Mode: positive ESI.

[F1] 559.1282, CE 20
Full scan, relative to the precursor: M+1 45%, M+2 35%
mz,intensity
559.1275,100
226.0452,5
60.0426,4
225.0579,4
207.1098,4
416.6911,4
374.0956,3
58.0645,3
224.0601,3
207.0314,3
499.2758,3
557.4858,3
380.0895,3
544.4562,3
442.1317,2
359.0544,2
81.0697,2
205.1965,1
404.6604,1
Low-mass fragments fit 81.0697 C6H9+, 58.0645 C3H8N+. It comes off at 18.1 min.

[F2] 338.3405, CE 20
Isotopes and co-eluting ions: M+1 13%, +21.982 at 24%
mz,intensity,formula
55.0537,100,C4H7+
69.0691,59,C5H9+
43.0540,50,C3H7+
255.0628,47,
60.0794,42,
114.0911,40,C6H12NO+
81.0673,36,
140.1522,35,
44.0138,33,CH2NO+
71.0845,33,C5H11+
57.0734,31,
269.2462,29,
58.0657,25,C3H8N+
129.0518,24,
303.3011,16,
Tentative composition C22H44NO+. Estimated probability 0.79. It comes off at 18.1 min.

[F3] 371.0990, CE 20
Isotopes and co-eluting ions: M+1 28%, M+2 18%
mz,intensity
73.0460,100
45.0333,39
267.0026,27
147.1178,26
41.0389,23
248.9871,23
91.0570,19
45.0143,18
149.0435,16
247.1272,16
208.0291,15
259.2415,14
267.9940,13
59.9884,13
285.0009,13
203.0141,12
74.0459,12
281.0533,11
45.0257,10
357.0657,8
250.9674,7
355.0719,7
Low-mass fragments fit 45.0333 C2H5O+, 41.0389 C3H5+. It comes off at 18.1 min.

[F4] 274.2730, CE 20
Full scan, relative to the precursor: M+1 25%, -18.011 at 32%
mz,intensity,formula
274.2730,100,C16H36NO2+ precursor
41.0388,20,C3H5+
53.0015,10,
225.2356,9,
205.8590,2,
[M+NH4]+ of C16H32O2; a weak lead is Palmitic acid, CCCCCCCCCCCCCCCC(=O)O or something close to it. This scan alone may not settle the call. Estimated probability 0.60. It comes off at 18.1 min.
Candidates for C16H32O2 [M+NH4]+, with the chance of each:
- Palmitic acid, CCCCCCCCCCCCCCCC(=O)O (27%)
- something else (73%)

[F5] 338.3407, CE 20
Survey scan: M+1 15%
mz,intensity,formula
43.0170,100,C2H3O+
43.0538,66,C3H7+
57.0701,41,C4H9+
55.0531,40,C4H7+
183.1742,36,C12H23O+
53.0383,33,C4H5+
55.0179,30,C3H3O+
135.1185,29,
205.1986,29,
320.2964,27,
322.3175,27,
83.0864,25,
69.0692,22,C5H9+
70.0735,22,
338.3429,18,C22H44NO+ precursor
301.8936,7,
Tentative composition C22H44NO+. This scan alone may not settle the call. Estimated probability 0.78. It comes off at 18.1 min.

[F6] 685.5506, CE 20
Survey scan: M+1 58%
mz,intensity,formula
685.5488,100,C45H74NaO3+ precursor
317.2079,79,C18H30NaO3+
175.1478,9,C13H19+
59.0484,8,C3H7O+
365.2232,6,
683.4824,6,
369.3507,5,C27H45+
315.1859,4,
161.8394,4,
318.2120,4,
478.3302,4,
517.1797,4,
532.0078,3,
Tentative composition C45H74NaO3+. This scan alone may not settle the call. Estimated probability 0.72. It comes off at 18.1 min.
Candidates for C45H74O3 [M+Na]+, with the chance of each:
- CCCc1oc(CCCCCCCCC(=O)OC2CCC3(C)C(=CCC4C3CCC3(C)C(C(C)CCCC(C)C)CCC43)C2)c(C)c1C (8%)
- CCCCCc1oc(CCCCCCC(=O)OC2CCC3(C)C(=CCC4C3CCC3(C)C(C(C)CCCC(C)C)CCC43)C2)c(C)c1C (4%)
- something else (88%)

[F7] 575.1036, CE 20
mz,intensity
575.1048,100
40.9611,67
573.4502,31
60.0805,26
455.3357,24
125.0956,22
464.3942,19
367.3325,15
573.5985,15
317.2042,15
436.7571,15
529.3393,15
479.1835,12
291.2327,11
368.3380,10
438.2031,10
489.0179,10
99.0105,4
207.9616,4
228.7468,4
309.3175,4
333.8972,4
Low-mass fragments fit 125.0956 C8H13O+, 60.0805 C3H10N+. The spectrum may be mixed. It comes off at 18.1 min.

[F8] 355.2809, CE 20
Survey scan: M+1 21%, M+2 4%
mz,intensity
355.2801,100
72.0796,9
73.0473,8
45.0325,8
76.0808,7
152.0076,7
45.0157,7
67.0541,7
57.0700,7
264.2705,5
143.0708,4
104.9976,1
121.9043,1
Low-mass fragments fit 67.0541 C5H7+, 57.0700 C4H9+. It comes off at 18.1 min.

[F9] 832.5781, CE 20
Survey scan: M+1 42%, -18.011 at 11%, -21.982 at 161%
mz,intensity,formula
832.5793,100,C46H84NNaO8P+ precursor
146.9816,45,C2H5NaO4P+
652.5932,39,
649.5147,34,
184.0719,25,
830.5629,23,
818.8663,16,
71.0728,14,
650.5182,14,
648.5615,13,
283.2569,13,
776.6000,13,
641.9491,12,
87.0986,11,
650.5822,11,
581.4852,11,
321.2398,10,C18H34NaO3+
652.5337,10,
653.5870,10,
772.5663,10,
772.4913,10,
789.5033,10,
Likely the lipid PC 38:4 (C46H84NO8P, [M+Na]+). This ion alone may not settle the call. Estimated probability 0.87. It comes off at 18.1 min.

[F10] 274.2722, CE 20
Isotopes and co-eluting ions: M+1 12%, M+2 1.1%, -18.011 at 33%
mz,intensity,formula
274.2721,100,C16H36NO2+ precursor
41.0388,30,C3H5+
53.0016,18,
70.0639,17,
43.0539,15,C3H7+
44.0485,11,
135.9478,3,
139.8308,3,
The ion is C16H36NO2+. This scan alone may not settle the call. Estimated probability 0.98. It comes off at 18.1 min.

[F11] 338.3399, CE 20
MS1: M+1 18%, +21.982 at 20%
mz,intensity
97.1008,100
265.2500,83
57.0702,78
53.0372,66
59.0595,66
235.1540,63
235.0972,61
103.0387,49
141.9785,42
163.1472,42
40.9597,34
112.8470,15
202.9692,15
Tentative composition C22H44NO+. It comes off at 18.1 min.

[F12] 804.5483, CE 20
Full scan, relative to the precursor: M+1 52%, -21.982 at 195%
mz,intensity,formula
804.5466,100,C46H79NO8P+ precursor
621.4826,57,C34H70O7P+
146.9810,49,
184.0726,23,C5H15NO4P+
622.4887,22,
745.4708,14,
623.4960,13,
313.2732,12,C19H37O3+
86.0964,12,C5H12N+
599.5007,11,C39H67O4+
57.0701,8,C4H9+
489.2360,8,
600.5087,5,C35H71NO4P+
780.5396,5,
601.5157,5,C39H69O4+
203.1782,4,C15H23+
70.0640,4,C4H8N+
239.2435,4,
149.0943,3,
623.4633,3,
60.0816,3,
228.1796,3,
Tentatively the lipid PC 38:7 (C46H78NO8P, [M+H]+). Estimated probability 0.63. It comes off at 18.1 min.

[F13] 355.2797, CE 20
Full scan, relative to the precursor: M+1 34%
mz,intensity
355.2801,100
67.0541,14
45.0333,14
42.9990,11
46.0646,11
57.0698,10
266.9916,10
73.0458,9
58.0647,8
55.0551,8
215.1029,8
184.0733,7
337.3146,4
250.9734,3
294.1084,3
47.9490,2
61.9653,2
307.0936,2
Low-mass fragments fit 67.0541 C5H7+, 58.0647 C3H8N+, 57.0698 C4H9+, 46.0646 C2H8N+, 45.0333 C2H5O+. It comes off at 18.1 min.

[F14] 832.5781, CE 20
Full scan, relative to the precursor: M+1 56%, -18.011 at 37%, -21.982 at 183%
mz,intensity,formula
832.5816,100,C46H84NNaO8P+ precursor
146.9824,69,
184.0732,60,
649.5142,52,
651.5312,40,
830.5574,34,
776.5916,23,
647.5037,21,
123.1170,20,C9H15+
71.0730,19,
148.1208,17,
221.2267,17,
447.2786,16,
341.3068,15,C24H39N+•
651.5853,14,C39H80NaO5+
205.1602,13,
492.2587,13,
625.5193,13,
653.5554,13,
697.4905,12,
120.0877,12,
311.2330,12,
Tentative composition C46H84NNaO8P+. This scan alone may not settle the call. Estimated probability 0.72. It comes off at 18.1 min.

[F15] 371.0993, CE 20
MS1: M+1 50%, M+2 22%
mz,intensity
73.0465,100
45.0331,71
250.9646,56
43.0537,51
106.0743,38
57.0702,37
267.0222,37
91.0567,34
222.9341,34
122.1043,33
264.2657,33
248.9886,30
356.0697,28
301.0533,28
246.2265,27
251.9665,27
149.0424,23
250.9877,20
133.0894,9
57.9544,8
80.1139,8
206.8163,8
Low-mass fragments fit 57.0702 C4H9+, 45.0331 C2H5O+, 43.0537 C3H7+. It comes off at 18.1 min.

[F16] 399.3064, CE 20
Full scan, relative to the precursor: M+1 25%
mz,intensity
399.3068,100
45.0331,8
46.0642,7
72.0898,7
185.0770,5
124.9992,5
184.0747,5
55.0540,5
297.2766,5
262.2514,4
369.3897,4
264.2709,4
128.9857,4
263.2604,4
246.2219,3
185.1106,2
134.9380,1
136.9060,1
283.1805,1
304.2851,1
Low-mass fragments fit 55.0540 C4H7+, 45.0331 C2H5O+. It comes off at 18.1 min.

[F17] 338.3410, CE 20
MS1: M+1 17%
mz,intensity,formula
55.0534,100,C4H7+
57.0689,69,C4H9+
43.0539,57,C3H7+
95.0842,48,C7H11+
191.0962,43,
338.3378,38,C22H44NO+ precursor
260.2378,15,
60.0814,11,C3H10N+
59.0629,8,
Tentative composition C22H44NO+. Estimated probability 0.58. It comes off at 18.1 min.

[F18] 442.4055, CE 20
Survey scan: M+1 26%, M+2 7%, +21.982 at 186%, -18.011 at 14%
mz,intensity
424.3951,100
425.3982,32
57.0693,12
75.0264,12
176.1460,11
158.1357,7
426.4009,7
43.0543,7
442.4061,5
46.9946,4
Losses from the precursor: H2O to 424.3951. Low-mass fragments fit 57.0693 C4H9+, 43.0543 C3H7+. It comes off at 18.1 min.

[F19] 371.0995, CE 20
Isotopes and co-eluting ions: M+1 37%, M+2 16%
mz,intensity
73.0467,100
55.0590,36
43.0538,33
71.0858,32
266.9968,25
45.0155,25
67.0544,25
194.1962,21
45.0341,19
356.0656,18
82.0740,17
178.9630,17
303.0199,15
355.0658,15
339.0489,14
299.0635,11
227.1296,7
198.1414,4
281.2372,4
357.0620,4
Low-mass fragments fit 71.0858 C5H11+, 67.0544 C5H7+, 43.0538 C3H7+. It comes off at 18.1 min.

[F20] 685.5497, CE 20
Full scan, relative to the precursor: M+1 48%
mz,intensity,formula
685.5518,100,C45H74NaO3+ precursor
317.2080,47,C18H30NaO3+
318.2160,8,
383.3293,5,C27H43O+
328.7825,5,
311.2918,5,
165.1608,5,
683.5887,5,
167.9771,4,
401.1877,4,
67.0532,4,C5H7+
319.2229,3,C18H32NaO3+
320.1918,3,
573.4486,3,
345.1633,3,
369.3441,3,
349.2331,2,
619.3471,2,
375.2552,2,
683.4371,2,
683.5640,2,
C45H74NaO3+; most likely C45H74O3 as [M+Na]+. No structure assigned. Class: Steroids and steroid derivatives. Estimated probability 0.74. It comes off at 18.1 min.
Candidates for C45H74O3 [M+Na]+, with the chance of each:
- CCCc1oc(CCCCCCCCC(=O)OC2CCC3(C)C(=CCC4C3CCC3(C)C(C(C)CCCC(C)C)CCC43)C2)c(C)c1C (13%)
- CCCCCc1oc(CCCCCCC(=O)OC2CCC3(C)C(=CCC4C3CCC3(C)C(C(C)CCCC(C)C)CCC43)C2)c(C)c1C (6%)
- something else (81%)

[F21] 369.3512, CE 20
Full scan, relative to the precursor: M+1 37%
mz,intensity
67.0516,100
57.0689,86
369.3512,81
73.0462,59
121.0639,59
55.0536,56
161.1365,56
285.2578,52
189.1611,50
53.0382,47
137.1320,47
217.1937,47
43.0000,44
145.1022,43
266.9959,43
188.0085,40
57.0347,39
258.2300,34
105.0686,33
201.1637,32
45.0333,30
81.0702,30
Low-mass fragments fit 137.1320 C10H17+, 81.0702 C6H9+, 55.0536 C4H7+, 53.0382 C4H5+, 45.0333 C2H5O+. It comes off at 18.1 min.

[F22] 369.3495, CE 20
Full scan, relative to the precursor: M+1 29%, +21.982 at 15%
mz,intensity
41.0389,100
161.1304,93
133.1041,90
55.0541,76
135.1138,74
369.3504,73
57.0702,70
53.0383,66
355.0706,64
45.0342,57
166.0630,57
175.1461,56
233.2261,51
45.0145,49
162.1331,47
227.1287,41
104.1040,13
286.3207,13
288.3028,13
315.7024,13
Low-mass fragments fit 57.0702 C4H9+, 55.0541 C4H7+, 53.0383 C4H5+, 41.0389 C3H5+. It comes off at 18.1 min.

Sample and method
Species: Homo sapiens
Mass spectrometer: Bruker TIMS tof MS
Preparation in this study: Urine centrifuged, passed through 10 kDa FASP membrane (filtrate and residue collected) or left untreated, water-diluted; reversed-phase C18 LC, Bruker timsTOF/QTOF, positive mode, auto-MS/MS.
Material: urine
Extract: FASP residue (concentrate)
Sample: chromatography: Reversed phase; Bruker Intensity Solo 1.8 C18-2 (2.1 × 100 mm 1.8 μm 90 Å)
Data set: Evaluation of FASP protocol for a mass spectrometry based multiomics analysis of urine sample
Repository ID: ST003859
